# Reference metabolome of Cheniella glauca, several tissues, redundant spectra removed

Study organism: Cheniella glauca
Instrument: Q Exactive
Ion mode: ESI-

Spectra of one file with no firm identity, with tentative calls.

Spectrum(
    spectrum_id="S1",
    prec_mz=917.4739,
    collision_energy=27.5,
    peakList=[(71.013, 100), (73.028, 7), (78.958, 5), (85.028, 9), (87.007, 9), (89.023, 21), (97.028, 6), (101.023, 21), (109.065, 8), (113.023, 12), (119.034, 5), (125.023, 9), (161.044, 7), (163.112, 9), (171.102, 33, "C9H15O3-"), (179.055, 7, "C6H11O6-"), (199.133, 5), (201.113, 28, "C10H17O4-"), (207.102, 22, "C12H15O3-"), (209.118, 44, "C12H17O3-"), (210.121, 13), (211.136, 7), (225.113, 38, "C12H17O4-"), (227.128, 11, "C12H19O4-"), (235.082, 7, "C9H15O7-"), (275.202, 7, "C18H27O2-"), (291.197, 10, "C18H27O3-"), (293.212, 73, "C18H29O3-"), (307.192, 6, "C18H27O4-"), (308.195, 5), (309.207, 11, "C18H29O4-"), (397.135, 38, "C15H25O12-"), (415.146, 16, "C15H27O13-"), (623.255, 6, "C27H43O16-"), (899.468, 9), (917.472, 11, "C45H73O19- precursor")]
)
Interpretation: Ion formula C45H73O19-; adduct and structure open. Estimated probability 0.93.

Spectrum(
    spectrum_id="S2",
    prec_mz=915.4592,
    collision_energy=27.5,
    peakList=[(71.013, 20), (83.013, 3), (83.049, 6), (85.028, 5), (87.007, 6), (89.023, 13), (97.028, 4), (97.065, 3), (101.023, 13), (113.023, 7), (119.034, 3), (125.023, 5), (125.096, 3), (161.045, 3), (163.112, 9), (165.127, 5), (175.024, 3), (179.055, 4, "C6H11O6-"), (191.143, 3), (197.117, 7, "C11H17O3-"), (207.102, 5, "C12H15O3-"), (209.118, 100, "C12H17O3-"), (210.121, 4), (211.133, 8, "C12H19O3-"), (225.113, 4, "C12H17O4-"), (227.128, 17, "C12H19O4-"), (235.082, 4, "C9H15O7-"), (245.191, 7, "C17H25O-"), (289.181, 29, "C18H25O3-"), (293.212, 4, "C18H29O3-"), (307.191, 32, "C18H27O4-"), (309.208, 5, "C18H29O4-"), (397.135, 27, "C15H25O12-"), (415.145, 9, "C15H27O13-"), (607.263, 3), (915.459, 12, "C45H71O19- precursor")]
)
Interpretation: Ion formula probably C45H71O19-. Estimated probability 0.59.

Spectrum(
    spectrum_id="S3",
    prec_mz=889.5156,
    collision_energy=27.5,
    peakList=[(71.012, 19), (83.049, 5), (85.028, 5), (87.007, 5), (89.023, 15), (101.023, 12), (113.023, 7), (116.927, 9), (119.034, 3), (125.023, 7), (161.045, 3), (163.112, 4), (209.118, 100, "C12H17O3-"), (210.121, 6), (227.128, 13, "C12H19O4-"), (235.081, 5, "C9H15O7-"), (281.248, 61, "C18H33O2-"), (282.252, 5), (379.123, 8), (397.134, 43, "C15H25O12-"), (415.146, 9, "C15H27O13-")]
)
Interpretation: Ion formula probably C45H77O17-. Estimated probability 0.54.

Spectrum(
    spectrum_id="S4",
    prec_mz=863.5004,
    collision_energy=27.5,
    peakList=[(71.012, 15), (83.049, 4), (85.028, 3), (87.007, 4), (89.023, 14), (101.023, 12), (113.023, 8), (119.034, 4), (125.023, 6), (161.045, 3), (163.112, 3), (179.055, 4), (209.118, 100, "C12H17O3-"), (210.121, 5), (227.128, 13, "C12H19O4-"), (235.082, 6, "C9H15O7-"), (255.233, 54, "C16H31O2-"), (256.236, 5), (379.124, 7, "C15H23O11-"), (397.135, 39, "C15H25O12-"), (415.146, 8, "C15H27O13-")]
)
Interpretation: Ion formula probably C43H75O17-. Estimated probability 0.62.

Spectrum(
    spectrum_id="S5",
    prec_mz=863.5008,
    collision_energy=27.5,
    peakList=[(71.013, 13), (83.049, 5), (85.028, 4), (87.007, 4), (89.023, 12), (101.023, 10), (113.023, 6), (119.034, 3), (125.023, 5), (163.112, 4), (179.055, 3), (209.118, 100, "C12H17O3-"), (210.121, 5), (227.128, 13, "C12H19O4-"), (235.082, 5, "C9H15O7-"), (255.233, 43, "C16H31O2-"), (256.236, 3), (379.124, 6, "C15H23O11-"), (397.135, 29, "C15H25O12-"), (415.146, 8, "C15H27O13-")]
)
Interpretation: Ion formula probably C43H75O17-. Estimated probability 0.62.

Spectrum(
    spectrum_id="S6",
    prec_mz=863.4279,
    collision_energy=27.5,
    peakList=[(61.987, 5), (69.033, 6), (71.013, 25), (72.992, 10), (73.028, 4), (78.957, 4), (83.012, 4), (83.049, 7), (85.028, 6), (87.007, 9), (88.987, 11), (89.023, 21), (96.959, 9), (101.023, 16), (113.023, 7), (115.002, 5), (119.034, 6), (125.023, 12), (141.016, 5), (161.044, 4), (163.111, 4), (175.024, 12, "C6H7O6-"), (179.055, 4, "C6H11O6-"), (183.138, 5, "C11H19O2-"), (195.138, 8, "C12H19O2-"), (205.123, 9, "C13H17O2-"), (209.118, 100, "C12H17O3-"), (211.133, 40, "C12H19O3-"), (223.133, 71, "C13H19O3-"), (227.128, 18), (235.082, 5, "C9H15O7-"), (379.125, 8, "C15H23O11-"), (397.135, 44, "C15H25O12-"), (415.147, 12), (603.267, 6, "C28H43O14-"), (621.275, 10, "C28H45O15-")]
)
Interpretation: Ion formula probably C41H67O19-. Estimated probability 0.57.

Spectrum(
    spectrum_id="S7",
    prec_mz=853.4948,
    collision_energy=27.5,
    peakList=[(71.012, 14), (83.049, 4), (85.028, 10), (89.023, 8), (96.959, 13), (97.028, 4), (97.065, 6), (101.023, 10), (111.080, 5), (113.023, 6), (125.096, 7), (137.096, 5), (153.091, 9, "C9H13O2-"), (163.112, 8), (171.102, 33, "C9H15O3-"), (185.118, 6, "C10H17O3-"), (191.143, 6, "C13H19O-"), (197.117, 33, "C11H17O3-"), (209.118, 32, "C12H17O3-"), (211.133, 22, "C12H19O3-"), (229.144, 11, "C12H21O4-"), (235.081, 10, "C9H15O7-"), (245.191, 11, "C17H25O-"), (253.092, 41, "C9H17O8-"), (263.200, 5), (289.181, 52, "C18H25O3-"), (291.197, 23, "C18H27O3-"), (307.191, 79, "C18H27O4-"), (308.194, 6), (309.207, 51, "C18H29O4-"), (325.202, 19, "C18H29O5-"), (327.217, 100, "C18H31O5-"), (328.220, 6), (543.279, 6), (835.486, 7, "C45H71O14- loss of H2O"), (853.499, 5, "C45H73O15- precursor")]
)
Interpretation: Ion formula probably C45H73O15-. Estimated probability 0.81.

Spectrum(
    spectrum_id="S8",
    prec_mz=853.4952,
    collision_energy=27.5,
    peakList=[(61.987, 12), (71.013, 11), (83.049, 4), (85.028, 5), (89.023, 6), (96.959, 16), (97.028, 4), (101.023, 10), (113.023, 5), (125.096, 6), (135.081, 4, "C9H11O-"), (153.091, 18), (163.112, 6, "C11H15O-"), (165.128, 8, "C11H17O-"), (171.102, 30, "C9H15O3-"), (185.118, 6, "C10H17O3-"), (197.118, 19, "C11H17O3-"), (209.118, 55, "C12H17O3-"), (211.134, 6, "C12H19O3-"), (227.129, 4), (235.082, 5, "C9H15O7-"), (247.207, 8, "C17H27O-"), (253.093, 25, "C9H17O8-"), (289.181, 21, "C18H25O3-"), (291.197, 76, "C18H27O3-"), (292.200, 6), (307.192, 68, "C18H27O4-"), (308.194, 5), (309.207, 100, "C18H29O4-"), (310.209, 5), (325.202, 39, "C18H29O5-"), (327.217, 5, "C18H31O5-"), (525.269, 4), (543.282, 15, "C27H43O11-"), (561.291, 4), (835.487, 10, "C45H71O14- loss of H2O")]
)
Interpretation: Ion formula probably C45H73O15-. Estimated probability 0.81.

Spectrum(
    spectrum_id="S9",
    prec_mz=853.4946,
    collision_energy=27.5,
    peakList=[(61.987, 10), (71.012, 18), (83.049, 6), (85.028, 11), (89.023, 9), (96.959, 17), (97.028, 6), (97.065, 6), (101.023, 13), (109.065, 9), (111.080, 13), (113.023, 8), (153.091, 11, "C9H13O2-"), (163.112, 7), (169.122, 7, "C10H17O2-"), (171.102, 37, "C9H15O3-"), (185.117, 8), (197.118, 82, "C11H17O3-"), (199.133, 6, "C11H19O3-"), (209.118, 43, "C12H17O3-"), (211.133, 27, "C12H19O3-"), (227.128, 8, "C12H19O4-"), (235.082, 13, "C9H15O7-"), (245.191, 9, "C17H25O-"), (253.092, 46, "C9H17O8-"), (263.201, 9, "C17H27O2-"), (289.181, 35, "C18H25O3-"), (291.197, 31, "C18H27O3-"), (307.191, 78, "C18H27O4-"), (309.207, 100, "C18H29O4-"), (310.210, 6), (325.202, 70, "C18H29O5-"), (327.217, 55, "C18H31O5-"), (543.280, 18, "C27H43O11-"), (835.485, 9, "C45H71O14- loss of H2O"), (853.492, 7, "C45H73O15- precursor")]
)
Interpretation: A weak lead: MGDG 36:6;O5, C45H74O15, [M-H]-. Estimated probability 0.50.

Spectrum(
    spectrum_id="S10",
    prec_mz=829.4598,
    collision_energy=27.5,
    peakList=[(59.013, 24), (61.987, 8), (71.012, 8), (78.958, 4), (89.023, 5), (101.023, 5), (113.023, 3), (125.096, 4), (163.112, 3), (171.102, 10), (183.138, 7, "C11H19O2-"), (185.117, 3), (191.143, 4), (197.117, 3), (209.118, 11, "C12H17O3-"), (211.133, 100, "C12H19O3-"), (212.137, 5), (235.082, 4), (245.190, 8, "C17H25O-"), (253.092, 10, "C9H17O8-"), (263.202, 3), (277.218, 6, "C18H29O2-"), (289.181, 43, "C18H25O3-"), (307.191, 41, "C18H27O4-"), (397.134, 3), (447.223, 4), (621.332, 4)]
)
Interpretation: Ion formula probably C42H69O16-. Estimated probability 0.61.

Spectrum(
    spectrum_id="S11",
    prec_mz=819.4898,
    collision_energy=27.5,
    peakList=[(59.012, 9), (71.013, 9), (71.049, 3), (89.023, 4), (97.065, 4), (101.023, 5), (111.080, 3), (151.112, 4), (165.128, 6, "C11H17O-"), (171.102, 4), (181.123, 4, "C11H17O2-"), (195.139, 7, "C12H19O2-"), (209.118, 18, "C12H17O3-"), (211.134, 3), (223.134, 8, "C13H19O3-"), (227.128, 8), (235.082, 4, "C9H15O7-"), (245.191, 6, "C17H25O-"), (253.092, 16, "C9H17O8-"), (263.201, 12, "C17H27O2-"), (275.202, 6, "C18H27O2-"), (277.217, 14, "C18H29O2-"), (287.165, 4), (289.180, 12, "C18H25O3-"), (293.212, 100, "C18H29O3-"), (294.215, 5), (305.176, 5, "C18H25O4-"), (307.191, 36, "C18H27O4-"), (445.206, 7), (543.283, 7), (819.487, 5, "C45H71O13- precursor")]
)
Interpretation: Ion formula probably C45H71O13-. Estimated probability 0.63.

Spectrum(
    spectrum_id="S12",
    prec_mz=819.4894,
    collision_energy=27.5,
    peakList=[(59.012, 5), (71.012, 4), (89.023, 3), (101.023, 4), (109.065, 8), (195.138, 8, "C12H19O2-"), (223.133, 5, "C13H19O3-"), (245.191, 4), (253.092, 16, "C9H17O8-"), (275.201, 5, "C18H27O2-"), (289.181, 100, "C18H25O3-"), (290.184, 7), (293.212, 75, "C18H29O3-"), (294.215, 5), (307.192, 5, "C18H27O4-"), (525.269, 4)]
)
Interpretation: Ion formula probably C45H71O13-. Estimated probability 0.58.

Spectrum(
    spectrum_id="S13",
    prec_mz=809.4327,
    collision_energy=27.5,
    peakList=[(59.013, 27), (71.012, 7), (89.023, 5), (97.064, 3), (101.023, 6), (113.023, 3), (125.096, 6), (163.112, 6, "C11H15O-"), (167.107, 4), (179.144, 4), (185.118, 7, "C10H17O3-"), (191.143, 5, "C13H19O-"), (195.139, 11, "C12H19O2-"), (205.123, 10, "C13H17O2-"), (207.103, 3), (209.118, 16, "C12H17O3-"), (223.133, 100, "C13H19O3-"), (224.136, 5), (235.082, 5, "C9H15O7-"), (245.191, 11, "C17H25O-"), (253.093, 16, "C9H17O8-"), (263.201, 4), (289.181, 61, "C18H25O3-"), (290.184, 4), (307.191, 57, "C18H27O4-"), (308.195, 4), (459.224, 6, "C22H35O10-"), (633.326, 7)]
)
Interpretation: Ion formula probably C42H65O15-. Estimated probability 0.81.

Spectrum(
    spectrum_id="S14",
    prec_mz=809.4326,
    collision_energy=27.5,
    peakList=[(59.012, 25), (71.012, 7), (89.023, 3), (97.065, 4), (101.023, 5), (151.112, 4), (165.128, 4, "C11H17O-"), (167.107, 4), (179.143, 4), (181.122, 4), (195.138, 10, "C12H19O2-"), (205.123, 12, "C13H17O2-"), (209.118, 14, "C12H17O3-"), (223.133, 100, "C13H19O3-"), (224.137, 5), (227.128, 5, "C12H19O4-"), (235.082, 6, "C9H15O7-"), (245.191, 5, "C17H25O-"), (253.093, 8, "C9H17O8-"), (263.202, 8, "C17H27O2-"), (289.181, 11, "C18H25O3-"), (307.191, 35, "C18H27O4-"), (445.208, 6, "C21H33O10-"), (459.224, 9, "C22H35O10-"), (543.282, 6, "C27H43O11-")]
)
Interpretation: Ion formula probably C42H65O15-. Estimated probability 0.81.

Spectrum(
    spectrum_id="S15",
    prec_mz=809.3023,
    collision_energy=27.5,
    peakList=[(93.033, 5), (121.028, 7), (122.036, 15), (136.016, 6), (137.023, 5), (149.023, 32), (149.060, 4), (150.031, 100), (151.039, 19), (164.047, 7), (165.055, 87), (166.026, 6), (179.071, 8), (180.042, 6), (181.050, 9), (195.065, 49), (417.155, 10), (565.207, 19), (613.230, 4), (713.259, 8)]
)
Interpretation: Low-mass fragments fit 166.026 C6H4N3O3-, 150.031 C6H4N3O2-, 122.036 C5H4N3O-.

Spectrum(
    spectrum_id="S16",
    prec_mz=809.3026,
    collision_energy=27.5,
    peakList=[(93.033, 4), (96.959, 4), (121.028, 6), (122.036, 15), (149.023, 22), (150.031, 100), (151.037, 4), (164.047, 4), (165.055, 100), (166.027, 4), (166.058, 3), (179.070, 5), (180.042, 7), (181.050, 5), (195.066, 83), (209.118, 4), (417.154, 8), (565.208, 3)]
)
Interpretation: Low-mass fragments fit 150.031 C6H4N3O2-, 122.036 C5H4N3O-.
